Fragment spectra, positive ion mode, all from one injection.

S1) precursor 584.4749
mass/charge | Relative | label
57.070 | 2 | 
59.050 | 7 | C3H7O+
85.101 | 4 | 
87.044 | 10 | C4H7O2+
89.060 | 100 | C4H9O2+
133.086 | 64 | C6H13O3+
177.112 | 18 | C8H17O4+
283.177 | 3 | 
283.282 | 6 | 
371.228 | 24 | C16H35O9+
What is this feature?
Tentatively CCCCCCCCCCCCCCOCCOCCOCCOCCOCCOCCOCCOCCO or a related isomer (C30H62O9, [M+NH4]+). Likely class: Organooxygen compounds. Confidence 0.63. Elutes at 5.7 min.
Chance of each structure for C30H62O9 [M+NH4]+: 63% CCCCCCCCCCCCCCOCCOCCOCCOCCOCCOCCOCCOCCO; 37% none of these

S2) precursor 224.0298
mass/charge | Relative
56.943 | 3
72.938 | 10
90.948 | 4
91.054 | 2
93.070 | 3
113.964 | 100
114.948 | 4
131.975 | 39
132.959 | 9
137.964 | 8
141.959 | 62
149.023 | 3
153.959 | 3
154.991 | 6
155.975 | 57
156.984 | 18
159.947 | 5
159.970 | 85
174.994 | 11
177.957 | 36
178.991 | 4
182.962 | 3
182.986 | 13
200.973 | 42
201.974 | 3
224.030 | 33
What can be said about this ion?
Reads as inorganic or metal-containing ion. Confidence 0.80. Elutes at 5.7 min.

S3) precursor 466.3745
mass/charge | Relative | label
57.070 | 35 | C4H9+
71.086 | 38 | C5H11+
73.029 | 69 | C3H5O2+
85.101 | 23 | C6H13+
89.060 | 100 | 
99.117 | 3 | 
107.070 | 3 | 
113.133 | 2 | 
133.086 | 77 | 
134.090 | 2 | 
151.097 | 7 | C6H15O4+
177.113 | 13 | 
195.123 | 4 | C8H19O5+
205.108 | 2 | 
239.149 | 79 | C10H23O6+
240.153 | 3 | 
267.144 | 4 | C11H23O7+
421.353 | 16 | C23H49O6+ (CH3NO lost)
422.356 | 2 | 
447.347 | 4 | 
466.373 | 4 | C24H52NO7+ precursor
Annotation?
Likely formula C24H48O7 ([M+NH4]+, ion C24H52NO7+). Likely class: Carboxylic acids and derivatives. Confidence 0.90. Elutes at 5.7 min.
Chance of each structure for C24H48O7 [M+NH4]+: 7% CCCCCCCCCCCCCC(=O)OCCOCCOCCOCCOCCO; 7% CCCCCCCCCCCCCOCCOCCOCCOCCOCCOC=O (in silico); 4% CCCCCCCCCCCCOCCOCCOCCOCCOCCOC(C)=O; 82% none of these

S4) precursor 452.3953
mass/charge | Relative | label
57.034 | 5 | C3H5O+
57.070 | 6 | C4H9+
71.086 | 6 | C5H11+
85.101 | 4 | C6H13+
87.044 | 3 | 
89.060 | 100 | 
90.063 | 2 | 
107.070 | 3 | 
133.086 | 71 | 
151.097 | 6 | C6H15O4+
157.123 | 2 | 
177.112 | 11 | 
195.123 | 5 | C8H19O5+
239.149 | 74 | C10H23O6+
447.348 | 3 | 
Best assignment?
Likely CCCCCCCCCCCCCCOCCOCCOCCOCCOCCO or a close isomer (C24H50O6, [M+NH4]+). Likely class: Organooxygen compounds. Confidence 0.75. Elutes at 5.7 min.
Chance of each structure for C24H50O6 [M+NH4]+: 75% CCCCCCCCCCCCCCOCCOCCOCCOCCOCCO; 25% none of these

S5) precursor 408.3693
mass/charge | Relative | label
57.070 | 8 | C4H9+
71.086 | 8 | C5H11+
85.101 | 4 | C6H13+
89.060 | 83 | 
107.070 | 9 | C4H11O3+
133.086 | 47 | 
151.097 | 7 | C6H15O4+
177.112 | 10 | 
195.123 | 100 | C8H19O5+
196.126 | 4 | 
391.344 | 3 | 
Best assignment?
Tentatively 2-[2-[2-(2-tetradecoxyethoxy)ethoxy]ethoxy]ethanol, CCCCCCCCCCCCCCOCCOCCOCCOCCO or a related isomer (C22H46O5, [M+NH4]+). Likely class: Organooxygen compounds. Confidence 0.64. Elutes at 5.7 min.
Chance of each structure for C22H46O5 [M+NH4]+: 64% 2-[2-[2-(2-tetradecoxyethoxy)ethoxy]ethoxy]ethanol, CCCCCCCCCCCCCCOCCOCCOCCOCCO; 36% none of these

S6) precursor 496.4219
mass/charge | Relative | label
57.070 | 8 | C4H9+
69.070 | 2 | 
71.086 | 10 | C5H11+
85.101 | 6 | C6H13+
89.060 | 100 | 
133.086 | 54 | 
177.112 | 19 | 
283.175 | 36 | C12H27O7+
What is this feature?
Likely formula C26H54O7 ([M+NH4]+, ion C26H58NO7+). Likely class: Organooxygen compounds. Confidence 0.90. Elutes at 5.7 min.
Chance of each structure for C26H54O7 [M+NH4]+: 30% 3,6,9,12,15,18-Hexaoxadotriacontan-1-ol, CCCCCCCCCCCCCCOCCOCCOCCOCCOCCOCCO; 7% CCCCCCCCCCCCC(C)OCCOCCOCCOCCOCCOCCO (in silico); 63% none of these

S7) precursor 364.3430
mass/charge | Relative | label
57.070 | 19 | C4H9+
69.070 | 3 | 
71.086 | 18 | C5H11+
73.029 | 2 | 
85.101 | 13 | C6H13+
89.060 | 100 | 
99.081 | 3 | 
107.071 | 7 | C4H11O3+
133.086 | 18 | 
151.097 | 87 | C6H15O4+
152.100 | 3 | 
224.029 | 2 | 
347.316 | 7 | C20H43O4+ (NH3 lost)
Identity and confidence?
Tentatively 2-[2-(2-tetradecoxyethoxy)ethoxy]ethanol, CCCCCCCCCCCCCCOCCOCCOCCO or a related isomer (C20H42O4, [M+NH4]+). Confidence 0.59. Elutes at 5.7 min.
Chance of each structure for C20H42O4 [M+NH4]+: 59% 2-[2-(2-tetradecoxyethoxy)ethoxy]ethanol, CCCCCCCCCCCCCCOCCOCCOCCO; 41% none of these

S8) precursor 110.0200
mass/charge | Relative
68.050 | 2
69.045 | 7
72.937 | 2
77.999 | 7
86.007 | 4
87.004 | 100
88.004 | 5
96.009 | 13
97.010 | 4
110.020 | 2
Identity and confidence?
Probably not a sample metabolite as such: magnesium adduct ion, MgC2H4N3O+. A better scan would help confirm this. Confidence 0.90. Elutes at 5.7 min.

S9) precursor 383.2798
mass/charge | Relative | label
59.050 | 15 | C3H7O+
81.070 | 6 | C6H9+
87.044 | 96 | C4H7O2+
88.048 | 3 | 
99.080 | 4 | C6H11O+
128.107 | 10 | 
145.134 | 3 | 
223.097 | 2 | 
383.278 | 100 | C22H39O5+ precursor
Annotation?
Ion formula probably C22H39O5+. This ion alone may not settle the call. Confidence 0.65. Elutes at 5.7 min.

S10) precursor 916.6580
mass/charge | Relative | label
57.034 | 100 | C3H5O+
59.050 | 29 | C3H7O+
81.070 | 7 | C6H9+
87.044 | 14 | C4H7O2+
97.065 | 2 | 
99.081 | 20 | C6H11O+
101.096 | 5 | C6H13O+
115.076 | 16 | C6H11O2+
117.091 | 6 | C6H13O2+
157.123 | 41 | C9H17O2+
215.165 | 3 | 
Annotation?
Tentatively CCCCCCCCC=CCCCCCCCC(=O)OCCOCCOCCOCCOCCOCCOCCOCCOCCOCCOCCOCCOCCOCCO or a related isomer (C46H90O16, [M+NH4]+). A better scan would help confirm this. Confidence 0.68. Elutes at 5.8 min.
Chance of each structure for C46H90O16 [M+NH4]+: 68% CCCCCCCCC=CCCCCCCCC(=O)OCCOCCOCCOCCOCCOCCOCCOCCOCCOCCOCCOCCOCCOCCO; 32% none of these

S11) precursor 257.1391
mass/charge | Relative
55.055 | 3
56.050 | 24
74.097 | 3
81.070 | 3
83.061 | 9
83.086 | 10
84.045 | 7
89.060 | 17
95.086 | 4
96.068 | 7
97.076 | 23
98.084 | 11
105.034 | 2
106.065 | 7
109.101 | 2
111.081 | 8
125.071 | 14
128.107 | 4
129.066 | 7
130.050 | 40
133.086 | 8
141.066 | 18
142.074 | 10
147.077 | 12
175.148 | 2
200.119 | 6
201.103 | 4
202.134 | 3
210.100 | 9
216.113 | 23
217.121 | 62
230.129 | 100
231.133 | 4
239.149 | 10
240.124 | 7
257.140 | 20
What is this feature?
Ion formula probably C13H21O5+. This spectrum alone may not be enough to confirm it. Some main peaks are unassigned, so the spectrum may be mixed. Elutes at 5.8 min.

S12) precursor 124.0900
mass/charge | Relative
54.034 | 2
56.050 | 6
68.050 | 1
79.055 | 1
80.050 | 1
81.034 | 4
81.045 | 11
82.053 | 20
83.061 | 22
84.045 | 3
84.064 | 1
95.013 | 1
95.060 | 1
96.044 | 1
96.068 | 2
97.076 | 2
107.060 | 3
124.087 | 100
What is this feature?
Low-mass fragments fit 81.034 C5H5O+. No formula scored well. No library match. Elutes at 5.8 min.

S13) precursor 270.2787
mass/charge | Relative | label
55.055 | 1 | C4H7+
57.070 | 17 | C4H9+
63.055 | 1 | 
66.020 | 1 | 
69.070 | 1 | C5H9+
71.086 | 11 | C5H11+
81.070 | 1 | C6H9+
83.061 | 2 | 
83.086 | 1 | C6H11+
84.045 | 5 | 
85.101 | 6 | C6H13+
86.097 | 1 | C5H12N+
93.070 | 1 | C7H9+
95.086 | 2 | C7H11+
97.101 | 2 | C7H13+
101.071 | 2 | 
109.102 | 1 | C8H13+
123.081 | 1 | 
125.096 | 6 | C8H13O+
129.066 | 6 | 
130.050 | 19 | 
142.123 | 2 | C8H16NO+
147.076 | 8 | 
149.095 | 1 | 
156.011 | 1 | 
179.006 | 1 | 
189.126 | 1 | 
201.198 | 1 | 
202.184 | 1 | 
217.122 | 2 | 
235.133 | 1 | 
270.279 | 100 | C17H36NO+ precursor
What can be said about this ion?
Likely formula C17H35NO ([M+H]+, ion C17H36NO+). Confidence 0.77. Elutes at 5.8 min.

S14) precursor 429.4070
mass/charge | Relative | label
57.071 | 5 | C4H9+
60.082 | 3 | 
69.070 | 5 | C5H9+
71.086 | 4 | C5H11+
81.070 | 3 | 
83.086 | 4 | C6H11+
85.029 | 41 | C4H5O2+
95.086 | 4 | C7H11+
97.101 | 13 | C7H13+
109.102 | 4 | C8H13+
111.117 | 5 | C8H15+
121.102 | 4 | 
123.117 | 3 | 
128.107 | 3 | 
135.117 | 5 | C10H15+
139.112 | 3 | 
149.132 | 4 | 
303.305 | 4 | C22H39+
321.316 | 18 | C22H41O+
338.342 | 100 | C22H44NO+ (C3H9NO2 lost)
339.347 | 11 | 
Annotation?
Ion formula probably C25H53N2O3+. A better scan would help confirm this. Confidence 0.81. Elutes at 5.8 min.

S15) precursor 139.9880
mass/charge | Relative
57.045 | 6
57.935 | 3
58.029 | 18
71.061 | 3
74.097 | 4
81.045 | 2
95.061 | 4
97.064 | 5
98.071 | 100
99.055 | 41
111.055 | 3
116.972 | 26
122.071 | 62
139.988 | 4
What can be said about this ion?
No formula scored well. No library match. Elutes at 5.8 min.

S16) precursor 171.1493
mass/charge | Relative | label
55.018 | 4 | C3H3O+
55.055 | 8 | C4H7+
69.070 | 5 | C5H9+
72.045 | 46 | C3H6NO+ (C6H13N lost)
83.086 | 13 | C6H11+ (C3H8N2O lost)
84.045 | 11 | C4H6NO+ (C5H13N lost)
89.071 | 64 | C3H9N2O+ (C6H10 lost)
95.013 | 9 | 
96.016 | 3 | 
97.065 | 11 | C6H9O+ (C3H10N2 lost)
97.101 | 4 | C7H13+ (C2H6N2O lost)
100.076 | 22 | C5H10NO+ (C4H9N lost)
100.112 | 9 | C6H14N+ (C3H5NO lost)
124.039 | 4 | 
125.060 | 1 | 
126.091 | 5 | C7H12NO+ (C2H7N lost)
130.050 | 10 | 
154.086 | 4 | 
171.149 | 100 | C9H19N2O+ precursor
Best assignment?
Tentatively 3-Cyclohexyl-1,1-dimethylurea, CN(C)C(=O)NC1CCCCC1 or a related isomer (C9H18N2O, [M+H]+). Confidence 0.58. Elutes at 5.9 min.
Chance of each structure for C9H18N2O [M+H]+: 45% 3-Cyclohexyl-1,1-dimethylurea, CN(C)C(=O)NC1CCCCC1; 55% none of these

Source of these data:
Source: Homo sapiens
MS platform: Q Exactive
Extract: methanol
Clinical group: healthy
Material: urine
Method: C18 positive ESI, Q Exactive
Project: Amerindians UrbanizationGradient
Keywords: feces, urine, skin, urban
